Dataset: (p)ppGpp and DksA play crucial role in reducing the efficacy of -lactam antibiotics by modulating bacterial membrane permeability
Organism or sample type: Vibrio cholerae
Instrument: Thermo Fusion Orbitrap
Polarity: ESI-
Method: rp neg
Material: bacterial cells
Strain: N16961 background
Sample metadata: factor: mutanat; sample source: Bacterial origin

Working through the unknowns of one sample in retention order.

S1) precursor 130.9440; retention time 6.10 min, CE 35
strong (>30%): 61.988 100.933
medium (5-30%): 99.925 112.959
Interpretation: Reads as inorganic or metal-containing ion. Confidence 0.80. The spectrum may be mixed.

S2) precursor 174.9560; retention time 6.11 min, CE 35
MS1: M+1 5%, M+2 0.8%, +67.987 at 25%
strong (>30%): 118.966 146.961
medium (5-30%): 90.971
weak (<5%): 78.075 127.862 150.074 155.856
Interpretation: Likely calcium adduct ion: CaC3H3O6-. Confidence 0.89.

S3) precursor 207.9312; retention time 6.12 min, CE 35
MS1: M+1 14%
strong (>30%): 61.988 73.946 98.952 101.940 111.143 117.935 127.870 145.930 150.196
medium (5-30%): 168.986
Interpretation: Reads as inorganic or metal-containing ion. Confidence 0.80.

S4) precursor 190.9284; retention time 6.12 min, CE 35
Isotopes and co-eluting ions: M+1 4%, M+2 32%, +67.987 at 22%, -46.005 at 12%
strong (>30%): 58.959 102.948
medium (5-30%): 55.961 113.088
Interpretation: Reads as inorganic or metal-containing ion. This scan alone may not settle the call. Confidence 0.78.

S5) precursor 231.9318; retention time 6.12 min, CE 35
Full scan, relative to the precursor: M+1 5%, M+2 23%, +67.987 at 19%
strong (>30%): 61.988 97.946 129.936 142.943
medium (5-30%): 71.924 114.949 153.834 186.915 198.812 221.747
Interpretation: Reads as inorganic or metal-containing ion. Confidence 0.80.

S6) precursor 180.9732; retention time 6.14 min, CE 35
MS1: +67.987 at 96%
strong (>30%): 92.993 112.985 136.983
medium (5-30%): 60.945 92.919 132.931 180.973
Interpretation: Reads as inorganic or metal-containing ion. Confidence 0.80.

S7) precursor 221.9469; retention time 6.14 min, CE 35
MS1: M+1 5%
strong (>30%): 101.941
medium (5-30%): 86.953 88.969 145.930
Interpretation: Reads as inorganic or metal-containing ion. Confidence 0.80.

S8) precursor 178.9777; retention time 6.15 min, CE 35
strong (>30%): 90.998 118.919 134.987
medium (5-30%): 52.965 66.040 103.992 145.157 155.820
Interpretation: Reads as inorganic or metal-containing ion. This scan alone may not settle the call. Confidence 0.78.
